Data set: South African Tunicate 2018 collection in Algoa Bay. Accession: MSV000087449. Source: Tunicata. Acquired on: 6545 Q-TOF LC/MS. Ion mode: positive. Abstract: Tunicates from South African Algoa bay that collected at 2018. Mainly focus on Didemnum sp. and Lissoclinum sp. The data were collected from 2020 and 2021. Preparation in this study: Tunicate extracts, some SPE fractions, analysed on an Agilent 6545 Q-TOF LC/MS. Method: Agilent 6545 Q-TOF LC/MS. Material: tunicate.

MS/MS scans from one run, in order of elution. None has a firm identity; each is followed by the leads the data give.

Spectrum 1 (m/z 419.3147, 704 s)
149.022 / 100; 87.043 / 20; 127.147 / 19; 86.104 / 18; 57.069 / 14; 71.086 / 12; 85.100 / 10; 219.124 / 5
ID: Ion formula C26H43O4+; adduct and structure open.

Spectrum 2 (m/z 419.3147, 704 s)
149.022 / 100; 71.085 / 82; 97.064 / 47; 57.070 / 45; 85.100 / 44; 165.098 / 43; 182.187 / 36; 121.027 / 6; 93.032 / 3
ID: Ion formula C26H43O4+; adduct and structure open. A better scan would help confirm this.

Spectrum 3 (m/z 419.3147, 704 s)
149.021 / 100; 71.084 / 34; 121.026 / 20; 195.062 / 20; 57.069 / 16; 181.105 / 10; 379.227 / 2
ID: Ion formula C26H43O4+; adduct and structure open. A better scan would help confirm this. Much of the strong signal is not assigned to this ion.

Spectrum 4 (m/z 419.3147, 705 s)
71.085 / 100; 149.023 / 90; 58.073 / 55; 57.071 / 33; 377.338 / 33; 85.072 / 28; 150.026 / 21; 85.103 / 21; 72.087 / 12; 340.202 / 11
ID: Ion formula C26H43O4+; adduct and structure open. A better scan would help confirm this.

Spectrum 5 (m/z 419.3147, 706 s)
57.070 / 100 = C4H9+; 149.022 / 60; 71.085 / 42 = C5H11+; 121.099 / 33; 85.099 / 12
ID: C26H43O4+; most likely C26H42O4 as [M+H]+. No structure assigned. Class: Benzene and substituted derivatives. A better scan would help confirm this.
Chance of each structure for C26H42O4 [M+H]+: Diisononyl phthalate, CC(C)CCCCCCOC(=O)c1ccccc1C(=O)OCCCCCCC(C)C (30%) | Octyl decyl phthalate, CCCCCCCCCCOC(=O)c1ccccc1C(=O)OCCCCCCCC (6%) | Dinonyl phthalate, CCCCCCCCCOC(=O)c1ccccc1C(=O)OCCCCCCCCC (4%) | other (60%)

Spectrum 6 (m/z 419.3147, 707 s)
149.023 / 100 = C8H5O3+; 71.086 / 80 = C5H11+; 87.042 / 36; 72.089 / 15; 57.069 / 15 = C4H9+; 85.099 / 10; 167.029 / 7; 239.151 / 6; 175.150 / 4; 402.271 / 3; 269.233 / 3; 293.171 / 2
ID: C26H43O4+; most likely C26H42O4 as [M+H]+. No structure assigned. A better scan would help confirm this.
Chance of each structure for C26H42O4 [M+H]+: Diisononyl phthalate, CC(C)CCCCCCOC(=O)c1ccccc1C(=O)OCCCCCCC(C)C (24%) | Octyl decyl phthalate, CCCCCCCCCCOC(=O)c1ccccc1C(=O)OCCCCCCCC (4%) | Dinonyl phthalate, CCCCCCCCCOC(=O)c1ccccc1C(=O)OCCCCCCCCC (4%) | other (68%)

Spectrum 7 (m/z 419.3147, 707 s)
149.022 / 100 = C8H5O3+; 57.069 / 68 = C4H9+; 121.027 / 56; 65.038 / 23 = C5H5+; 150.024 / 18; 71.085 / 13 = C5H11+; 59.076 / 12; 157.099 / 12; 177.124 / 7; 149.079 / 3
ID: Ion formula C26H43O4+; adduct and structure open. Class: Benzene and substituted derivatives. A better scan would help confirm this.
Chance of each structure for C26H42O4 [M+H]+: Diisononyl phthalate, CC(C)CCCCCCOC(=O)c1ccccc1C(=O)OCCCCCCC(C)C (26%) | Maxacalcitol, C=C1C(=CC=C2CCCC3(C)C2CCC3C(C)OCCC(C)(C)O)CC(O)CC1O (5%) | other (69%)

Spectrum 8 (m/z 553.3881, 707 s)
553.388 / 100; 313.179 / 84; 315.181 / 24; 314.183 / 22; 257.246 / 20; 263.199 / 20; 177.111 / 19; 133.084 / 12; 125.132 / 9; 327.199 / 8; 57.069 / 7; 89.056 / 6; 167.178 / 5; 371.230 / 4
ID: Ion formula probably C30H58NaO5S+. A better scan would help confirm this.

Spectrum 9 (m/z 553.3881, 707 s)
57.069 / 100 = C4H9+; 85.101 / 98 = C6H13+; 342.315 / 63; 91.055 / 34; 509.482 / 33; 285.153 / 29 = C15H25O3S+; 121.088 / 28; 171.103 / 27
ID: Ion formula probably C30H58NaO5S+. A better scan would help confirm this.
Chance of each structure for C30H58O5S [M+Na]+: Didodecyl 3,3'-sulphinylbispropionate, CCCCCCCCCCCCOC(=O)CC[S+]([O-])CCC(=O)OCCCCCCCCCCCC (20%) | other (80%)

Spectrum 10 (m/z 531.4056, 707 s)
55.054 / 100 = C4H7+; 57.070 / 86 = C4H9+; 55.017 / 79 = C3H3O+; 106.003 / 77; 73.026 / 51; 71.085 / 49 = C5H11+; 69.071 / 46 = C5H9+; 123.115 / 38; 61.010 / 37; 91.055 / 31 = C7H7+; 107.999 / 30; 68.023 / 26; 294.220 / 21 = C18H30O3+•; 77.006 / 19
ID: Ion formula probably C33H55O5+.

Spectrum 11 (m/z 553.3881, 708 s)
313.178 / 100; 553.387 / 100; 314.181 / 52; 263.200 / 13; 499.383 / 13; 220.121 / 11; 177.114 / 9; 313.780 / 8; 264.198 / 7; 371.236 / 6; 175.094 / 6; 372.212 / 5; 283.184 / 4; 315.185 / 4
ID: Ion formula probably C30H58NaO5S+. A better scan would help confirm this.

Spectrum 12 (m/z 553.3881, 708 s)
85.101 / 100 = C6H13+; 131.085 / 99 = C10H11+; 135.116 / 83 = C10H15+; 217.174 / 63; 89.059 / 56; 119.083 / 56; 122.102 / 47; 55.055 / 37 = C4H7+; 122.069 / 16
ID: Ion formula probably C30H58NaO5S+. A better scan would help confirm this.
Chance of each structure for C30H58O5S [M+Na]+: Didodecyl 3,3'-sulphinylbispropionate, CCCCCCCCCCCCOC(=O)CC[S+]([O-])CCC(=O)OCCCCCCCCCCCC (24%) | other (76%)

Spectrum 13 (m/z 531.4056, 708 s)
57.070 / 100 = C4H9+; 105.000 / 84 = C3H5O2S+; 89.006 / 44 = C3H5OS+; 55.017 / 40 = C3H3O+; 73.027 / 32; 69.069 / 23; 217.195 / 19 = C16H25+; 190.167 / 17; 55.054 / 15 = C4H7+; 106.002 / 15; 77.007 / 15; 85.100 / 13; 71.084 / 11; 149.039 / 8
ID: Ion formula probably C30H59O5S+. A better scan would help confirm this.

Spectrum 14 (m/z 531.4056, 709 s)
105.000 / 100 = C3H5O2S+; 55.017 / 68 = C3H3O+; 57.070 / 61 = C4H9+; 77.004 / 33; 86.989 / 30 = C3H3OS+; 80.055 / 24; 349.835 / 24; 55.053 / 22; 103.020 / 19; 73.028 / 18 = C3H5O2+; 61.011 / 14 = C2H5S+; 106.000 / 12; 89.005 / 12 = C3H5OS+; 83.086 / 11 = C6H11+
ID: C30H59O5S+; most likely C30H58O5S as [M+H]+. No structure assigned. Class: Carboxylic acids and derivatives.
Chance of each structure for C30H58O5S [M+H]+: Didodecyl 3,3'-sulphinylbispropionate, CCCCCCCCCCCCOC(=O)CC[S+]([O-])CCC(=O)OCCCCCCCCCCCC (8%) | CCCCCCCCCCCCOC(=O)CCSCCC(=O)OCCCCCCCCCCCCO (in silico) (3%) | other (89%)

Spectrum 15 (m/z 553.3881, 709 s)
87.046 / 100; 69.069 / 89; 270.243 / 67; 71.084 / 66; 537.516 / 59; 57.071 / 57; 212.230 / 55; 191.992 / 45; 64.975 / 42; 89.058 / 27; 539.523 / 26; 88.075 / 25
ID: Ion formula probably C30H58NaO5S+. A better scan would help confirm this. Much of the strong signal is not assigned to this ion.
